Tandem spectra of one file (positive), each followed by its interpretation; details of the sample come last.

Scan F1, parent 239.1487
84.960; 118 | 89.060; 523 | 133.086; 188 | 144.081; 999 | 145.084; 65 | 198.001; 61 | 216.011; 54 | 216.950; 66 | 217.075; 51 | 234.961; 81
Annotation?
The ion is C10H23O6+. Much of the strong signal is not assigned to this ion. Retention time: 2.6 min.

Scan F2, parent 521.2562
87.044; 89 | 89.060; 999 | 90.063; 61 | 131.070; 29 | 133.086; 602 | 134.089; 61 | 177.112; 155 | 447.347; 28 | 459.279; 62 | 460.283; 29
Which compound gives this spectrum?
Likely formula C22H42O12 ([M+Na]+, ion C22H42NaO12+). This ion alone may not settle the call. (p = 0.88). Retention time: 2.7 min.
Fragment ions: 87.044 C4H7O2+; 89.060 C4H9O2+; 177.112 C8H17O4+

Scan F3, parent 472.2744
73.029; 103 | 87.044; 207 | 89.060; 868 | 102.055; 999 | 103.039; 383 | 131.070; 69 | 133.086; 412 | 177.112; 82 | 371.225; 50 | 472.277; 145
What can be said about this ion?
Tentative composition C20H42NO11+. (p = 0.51). Retention time: 2.7 min.
Fragment ions: 73.029 C3H5O2+; 87.044 C4H7O2+; 89.060 C4H9O2+; 102.055 C4H8NO2+; 103.039 C4H7O3+; 131.070 C6H11O3+; 177.112 C8H17O4+; 371.225 C16H35O9+; 472.277 C20H42NO11+ precursor

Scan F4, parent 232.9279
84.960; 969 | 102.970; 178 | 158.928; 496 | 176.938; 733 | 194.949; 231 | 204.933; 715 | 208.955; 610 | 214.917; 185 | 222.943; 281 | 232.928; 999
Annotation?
Reads as inorganic or metal-containing ion. (p = 0.80). Retention time: 2.7 min.

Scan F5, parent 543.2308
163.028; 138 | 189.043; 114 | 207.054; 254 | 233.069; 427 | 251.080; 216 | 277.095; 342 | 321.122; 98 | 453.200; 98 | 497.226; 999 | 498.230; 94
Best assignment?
Tentative composition C26H36N2NaO9+. This ion alone may not settle the call. (p = 0.73). Retention time: 2.7 min.
Fragment ions: 189.043 C11H6N2Na+; 207.054 C11H8N2NaO+; 277.095 C15H14N2NaO2+; 321.122 C17H18N2NaO3+; 497.226 C25H34N2NaO7+ (loss of CH2O2)

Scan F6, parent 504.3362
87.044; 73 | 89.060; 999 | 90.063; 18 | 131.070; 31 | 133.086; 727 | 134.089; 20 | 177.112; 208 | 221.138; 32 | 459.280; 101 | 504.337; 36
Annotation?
[M+NH4]+ of C22H46O11; best candidate, uncertain: CCOCCOCCOCCOCCOCCOCCOCCOCCOCCOCCO. Class: Organooxygen compounds. (p = 0.64). Retention time: 2.7 min.
Candidates for C22H46O11 [M+NH4]+, with the chance of each: 64% CCOCCOCCOCCOCCOCCOCCOCCOCCOCCOCCO; 3% OCCOCCOCCOCCOCCCCOCCOCCOCCOCCOCCO; 33% not listed
Fragment ions: 87.044 C4H7O2+; 89.060 C4H9O2+; 177.112 C8H17O4+; 459.280 C20H43O11+ (loss of C2H7N); 504.337 C22H50NO11+ precursor

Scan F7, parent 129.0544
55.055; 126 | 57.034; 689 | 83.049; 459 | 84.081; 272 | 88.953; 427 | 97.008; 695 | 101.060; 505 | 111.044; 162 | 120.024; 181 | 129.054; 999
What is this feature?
Mass differences fit H2O to 111.044, CO to 101.060, CH2O2 to 83.049, C2H2O3 to 55.055. Low-mass fragments fit 57.034 C3H5O+, 55.055 C4H7+. Retention time: 2.6 min.

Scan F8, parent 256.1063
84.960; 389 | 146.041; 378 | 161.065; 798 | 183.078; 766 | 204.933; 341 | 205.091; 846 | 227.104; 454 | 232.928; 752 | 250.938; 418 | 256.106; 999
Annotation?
Unassigned. Retention time: 2.7 min.

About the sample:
Species: Homo sapiens
Mass spectrometer: Q Exactive
Study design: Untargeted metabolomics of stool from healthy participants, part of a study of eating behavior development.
Clinical group: healthy
Extract: ethanol-water (9:1)
Method: C18 RP-UHPLC, Q Exactive, positive mode
Material: stool
Title: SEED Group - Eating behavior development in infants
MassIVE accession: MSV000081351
